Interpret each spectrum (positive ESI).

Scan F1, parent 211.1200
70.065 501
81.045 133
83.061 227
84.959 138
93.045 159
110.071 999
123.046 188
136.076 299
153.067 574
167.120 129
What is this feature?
Tentative composition C9H15N4O2+. tR 28 s.
Peak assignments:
- 153.067 C7H9N2O2+
- 136.076 C8H10NO+
- 110.071 C5H8N3+
- 93.045 C5H5N2+
- 83.061 C4H7N2+
- 81.045 C4H5N2+
- 70.065 C4H8N+
Candidates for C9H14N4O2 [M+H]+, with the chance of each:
- CCC(=O)NC(Cc1cnc[nH]1)C(N)=O (in silico) (0.15)
- not listed (0.85)

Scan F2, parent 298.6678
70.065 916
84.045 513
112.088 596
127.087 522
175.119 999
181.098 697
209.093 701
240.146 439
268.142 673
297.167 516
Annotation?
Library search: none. No confident formula. Fragments with one fitting formula: 84.045 C4H6NO+, 70.065 C4H8N+. Possible markers: 84.045 (glutamate or glutamine fragment), 70.065 (proline immonium). tR 27 s.

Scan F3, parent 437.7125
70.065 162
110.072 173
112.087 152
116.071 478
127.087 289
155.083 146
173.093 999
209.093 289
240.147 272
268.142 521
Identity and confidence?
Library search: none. No confident formula. Fragments with one fitting formula: 127.087 C6H11N2O+, 116.071 C5H10NO2+, 70.065 C4H8N+. Possible markers: 70.065 (proline immonium). tR 45 s.

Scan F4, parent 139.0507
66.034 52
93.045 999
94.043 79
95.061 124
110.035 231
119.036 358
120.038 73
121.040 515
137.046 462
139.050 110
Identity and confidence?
[M+H]+ of C6H6N2O2, probably Urocanic acid, O=C(O)C=Cc1cnc[nH]1. Class: Azoles. tR 19 s.
Peak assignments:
- 121.040 C6H5N2O+
- 95.061 C5H7N2+
- 93.045 C5H5N2+
- 66.034 C4H4N+
Candidates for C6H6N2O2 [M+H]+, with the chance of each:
- Urocanic acid, O=C(O)C=Cc1cnc[nH]1 (0.83)
- 2-(1H-pyrimidin-6-ylidene)acetic acid, O=C(O)C=C1C=CN=CN1 (0.06)
- not listed (0.11)

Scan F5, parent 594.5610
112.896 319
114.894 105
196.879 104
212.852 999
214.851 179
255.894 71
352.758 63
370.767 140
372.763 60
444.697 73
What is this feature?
Likely inorganic or metal-containing ion. tR 15 s.

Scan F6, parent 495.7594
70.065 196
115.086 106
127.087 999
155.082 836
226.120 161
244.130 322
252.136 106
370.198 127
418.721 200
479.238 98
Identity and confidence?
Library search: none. No confident formula. Fragments with one fitting formula: 127.087 C6H11N2O+, 115.086 C5H11N2O+, 70.065 C4H8N+. Possible markers: 70.065 (proline immonium). tR 53 s.

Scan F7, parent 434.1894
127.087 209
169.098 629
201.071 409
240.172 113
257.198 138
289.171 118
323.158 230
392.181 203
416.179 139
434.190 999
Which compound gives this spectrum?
Ion C17H32N5O4S2+, likely [M+H]+ of C17H31N5O4S2; structure open. Class: Carboxylic acids and derivatives. tR 37 s.
Peak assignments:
- 434.190 C17H32N5O4S2+ (precursor)
- 416.179 C17H30N5O3S2+
- 392.181 C15H30N5O3S2+
- 323.158 C12H27N4O2S2+
- 289.171 C12H25N4O2S+
- 257.198 C12H25N4O2+
- 240.172 C12H22N3O2+
- 169.098 C8H13N2O2+
- 127.087 C6H11N2O+

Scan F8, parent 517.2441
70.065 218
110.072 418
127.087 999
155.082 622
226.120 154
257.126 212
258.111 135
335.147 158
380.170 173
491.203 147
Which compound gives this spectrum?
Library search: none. No confident formula. Fragments with one fitting formula: 70.065 C4H8N+. Possible markers: 70.065 (proline immonium). tR 24 s.

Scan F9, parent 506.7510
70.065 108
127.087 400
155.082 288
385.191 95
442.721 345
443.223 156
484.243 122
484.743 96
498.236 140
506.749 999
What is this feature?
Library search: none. No confident formula. Fragments with one fitting formula: 127.087 C6H11N2O+, 70.065 C4H8N+. Possible markers: 70.065 (proline immonium). tR 57 s.

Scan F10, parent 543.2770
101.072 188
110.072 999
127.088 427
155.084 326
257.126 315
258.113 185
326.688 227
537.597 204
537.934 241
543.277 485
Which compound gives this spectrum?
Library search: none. No confident formula. Fragments with one fitting formula: 127.088 C6H11N2O+, 101.072 C4H9N2O+. tR 59 s.

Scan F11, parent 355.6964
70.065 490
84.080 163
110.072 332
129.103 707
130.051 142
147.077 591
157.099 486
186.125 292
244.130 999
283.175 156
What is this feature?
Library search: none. No confident formula. Fragments with one fitting formula: 129.103 C6H13N2O+, 84.080 C5H10N+, 70.065 C4H8N+. Possible markers: 84.080 (lysine or pipecolate immonium), 70.065 (proline immonium). tR 32 s.

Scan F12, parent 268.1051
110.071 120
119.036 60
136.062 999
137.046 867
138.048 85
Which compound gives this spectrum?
[M+H]+ of C10H13N5O4, probably Adenosine, Nc1ncnc2c1ncn2C1OC(CO)C(O)C1O. Class: Purine nucleosides. tR 26 s.
Peak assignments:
- 137.046 C5H5N4O+
- 136.062 C5H6N5+ protonated adenine
- 119.036 C5H3N4+
- 110.071 C5H8N3+
Candidates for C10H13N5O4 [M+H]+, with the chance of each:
- Adenosine, Nc1ncnc2c1ncn2C1OC(CO)C(O)C1O (0.81)
- not listed (0.19)

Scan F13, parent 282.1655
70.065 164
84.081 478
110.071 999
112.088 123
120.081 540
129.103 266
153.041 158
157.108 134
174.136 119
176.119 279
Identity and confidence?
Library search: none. No confident formula. Fragments with one fitting formula: 129.103 C6H13N2O+, 120.081 C8H10N+, 84.081 C5H10N+, 70.065 C4H8N+. Possible markers: 120.081 (phenylalanine immonium), 84.081 (lysine or pipecolate immonium), 70.065 (proline immonium). tR 34 s.

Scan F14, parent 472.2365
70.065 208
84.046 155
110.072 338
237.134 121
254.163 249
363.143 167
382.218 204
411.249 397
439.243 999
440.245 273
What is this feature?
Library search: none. No confident formula. Fragments with one fitting formula: 70.065 C4H8N+. Possible markers: 70.065 (proline immonium). tR 54 s.

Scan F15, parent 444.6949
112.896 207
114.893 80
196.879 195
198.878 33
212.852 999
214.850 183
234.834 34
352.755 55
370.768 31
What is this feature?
Likely inorganic or metal-containing ion. tR 14 s.

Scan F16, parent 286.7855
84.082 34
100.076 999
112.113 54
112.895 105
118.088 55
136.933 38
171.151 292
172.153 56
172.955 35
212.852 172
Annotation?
Likely inorganic or metal-containing ion. A better scan would help confirm this. tR 16 s.

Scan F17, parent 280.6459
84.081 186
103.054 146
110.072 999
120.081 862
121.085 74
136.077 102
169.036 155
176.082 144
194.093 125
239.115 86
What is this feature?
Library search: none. No confident formula. tR 21 s.

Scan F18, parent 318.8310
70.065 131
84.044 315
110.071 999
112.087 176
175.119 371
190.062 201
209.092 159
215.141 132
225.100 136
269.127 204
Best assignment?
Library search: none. No confident formula. Fragments with one fitting formula: 112.087 C5H10N3+, 110.071 C5H8N3+, 84.044 C4H6NO+, 70.065 C4H8N+. Possible markers: 110.071 (histidine immonium), 84.044 (glutamate or glutamine fragment). tR 35 s.

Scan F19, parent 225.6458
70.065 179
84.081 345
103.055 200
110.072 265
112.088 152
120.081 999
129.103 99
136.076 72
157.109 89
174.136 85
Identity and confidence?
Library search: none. No confident formula. tR 27 s.

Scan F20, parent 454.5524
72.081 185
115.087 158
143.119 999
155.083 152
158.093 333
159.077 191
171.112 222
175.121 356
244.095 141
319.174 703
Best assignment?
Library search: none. No confident formula. Fragments with one fitting formula: 143.119 C7H15N2O+, 115.087 C5H11N2O+, 72.081 C4H10N+. tR 57 s.

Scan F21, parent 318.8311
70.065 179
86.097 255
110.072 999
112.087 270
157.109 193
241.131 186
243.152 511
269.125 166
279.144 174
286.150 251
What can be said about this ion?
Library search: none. No confident formula. Fragments with one fitting formula: 112.087 C5H10N3+, 86.097 C5H12N+, 70.065 C4H8N+. Possible markers: 86.097 (leucine or isoleucine immonium), 70.065 (proline immonium). tR 55 s.

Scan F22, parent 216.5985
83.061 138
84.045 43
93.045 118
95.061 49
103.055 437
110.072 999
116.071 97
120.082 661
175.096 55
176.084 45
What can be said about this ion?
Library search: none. No confident formula. tR 42 s.

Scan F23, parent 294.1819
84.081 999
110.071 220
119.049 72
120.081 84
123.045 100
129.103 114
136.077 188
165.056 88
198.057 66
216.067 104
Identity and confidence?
[M+H]+ of C15H23N3O3; a weak lead is Lysylphenylalanine, NCCCCC(N)C(=O)NC(Cc1ccccc1)C(=O)O or something close to it. Class: Carboxylic acids and derivatives. tR 32 s.
Peak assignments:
- 165.056 C9H9O3+
- 136.077 C8H10NO+
- 129.103 C6H13N2O+
- 123.045 C7H7O2+
- 120.081 C8H10N+
- 119.049 C8H7O+
- 110.071 C5H8N3+
- 84.081 C5H10N+
Candidates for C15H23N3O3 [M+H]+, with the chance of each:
- Lysylphenylalanine, NCCCCC(N)C(=O)NC(Cc1ccccc1)C(=O)O (0.55)
- phenylalanyllysine, NCCCCC(NC(=O)C(N)Cc1ccccc1)C(=O)O (0.06)
- not listed (0.39)

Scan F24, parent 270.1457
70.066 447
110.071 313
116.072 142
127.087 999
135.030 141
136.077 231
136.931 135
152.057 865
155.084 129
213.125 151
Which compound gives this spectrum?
[M+H]+ of C12H19N3O4; a weak lead is Gly-Pro-Pro, NCC(=O)N1CCCC1C(=O)N1CCCC1C(=O)O or something close to it. tR 31 s.
Peak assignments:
- 213.125 C10H17N2O3+
- 136.077 C8H10NO+
- 127.087 C6H11N2O+
- 116.072 C5H10NO2+
- 110.071 C5H8N3+
- 70.066 C4H8N+
Candidates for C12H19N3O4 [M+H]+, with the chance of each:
- Gly-Pro-Pro, NCC(=O)N1CCCC1C(=O)N1CCCC1C(=O)O (0.67)
- not listed (0.33)

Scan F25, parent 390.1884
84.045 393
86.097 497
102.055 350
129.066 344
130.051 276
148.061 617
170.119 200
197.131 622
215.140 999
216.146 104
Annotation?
[M+H]+ of C16H27N3O8; a weak lead is Glu-Leu-Glu, CC(C)CC(NC(=O)C(N)CCC(=O)O)C(=O)NC(CCC(=O)O)C(=O)O or something close to it. Class: Polypeptides. tR 44 s.
Peak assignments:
- 215.140 C10H19N2O3+
- 148.061 C5H10NO4+
- 130.051 C5H8NO3+
- 129.066 C5H9N2O2+
- 102.055 C4H8NO2+
- 86.097 C5H12N+
- 84.045 C4H6NO+
Candidates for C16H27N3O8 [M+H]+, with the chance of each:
- Glu-Leu-Glu, CC(C)CC(NC(=O)C(N)CCC(=O)O)C(=O)NC(CCC(=O)O)C(=O)O (0.62)
- Glu-Ile-Glu, CCC(C)C(NC(=O)C(N)CCC(=O)O)C(=O)NC(CCC(=O)O)C(=O)O (0.04)
- not listed (0.34)

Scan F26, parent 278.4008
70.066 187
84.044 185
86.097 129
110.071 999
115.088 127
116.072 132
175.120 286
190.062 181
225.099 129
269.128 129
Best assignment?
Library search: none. No confident formula. Fragments with one fitting formula: 70.066 C4H8N+. Possible markers: 70.066 (proline immonium). tR 45 s.

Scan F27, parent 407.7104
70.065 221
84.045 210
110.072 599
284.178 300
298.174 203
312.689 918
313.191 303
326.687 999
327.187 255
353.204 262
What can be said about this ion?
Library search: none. No confident formula. Fragments with one fitting formula: 84.045 C4H6NO+, 70.065 C4H8N+. Possible markers: 84.045 (glutamate or glutamine fragment), 70.065 (proline immonium). tR 54 s.

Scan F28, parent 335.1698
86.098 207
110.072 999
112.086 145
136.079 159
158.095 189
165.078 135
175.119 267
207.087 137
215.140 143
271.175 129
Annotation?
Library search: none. No confident formula. tR 34 s.

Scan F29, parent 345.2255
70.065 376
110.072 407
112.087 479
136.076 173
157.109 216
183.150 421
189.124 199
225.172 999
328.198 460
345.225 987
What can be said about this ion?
[M+H]+ of C14H28N6O4; a weak lead is Arg-Leu-Gly, CC(C)CC(NC(=O)C(N)CCCN=C(N)N)C(=O)NCC(=O)O or something close to it. Class: Polypeptides. tR 25 s.
Peak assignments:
- 345.225 C14H29N6O4+ (precursor)
- 328.198 C14H26N5O4+
- 225.172 C11H21N4O+
- 189.124 C8H17N2O3+
- 183.150 C10H19N2O+
- 157.109 C6H13N4O+
- 136.076 C8H10NO+
- 112.087 C5H10N3+
- 110.072 C5H8N3+
- 70.065 C4H8N+
Candidates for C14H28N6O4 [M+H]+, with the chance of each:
- Arg-Leu-Gly, CC(C)CC(NC(=O)C(N)CCCN=C(N)N)C(=O)NCC(=O)O (0.19)
- Arg-Ile-Gly, CCC(C)C(NC(=O)C(N)CCCN=C(N)N)C(=O)NCC(=O)O (0.08)
- not listed (0.73)

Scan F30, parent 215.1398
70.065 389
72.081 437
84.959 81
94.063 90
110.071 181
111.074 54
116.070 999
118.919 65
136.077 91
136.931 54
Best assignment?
Likely Valylproline, CC(C)C(N)C(=O)N1CCCC1C(=O)O or a close isomer (C10H18N2O3, [M+H]+). Class: Carboxylic acids and derivatives. tR 35 s.
Peak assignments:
- 136.077 C8H10NO+
- 116.070 C5H10NO2+
- 72.081 C4H10N+
- 70.065 C4H8N+
Candidates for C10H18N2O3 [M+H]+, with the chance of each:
- Valylproline, CC(C)C(N)C(=O)N1CCCC1C(=O)O (0.74)
- not listed (0.26)

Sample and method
Source: Homo sapiens
Acquired on: maXis
Run details: method: Vials; extract: methanol; time: time point 1; treatment: before tooth brushing; material: saliva
Project: SEED - Saliva Metabolomics
Tags: SEED, Saliva
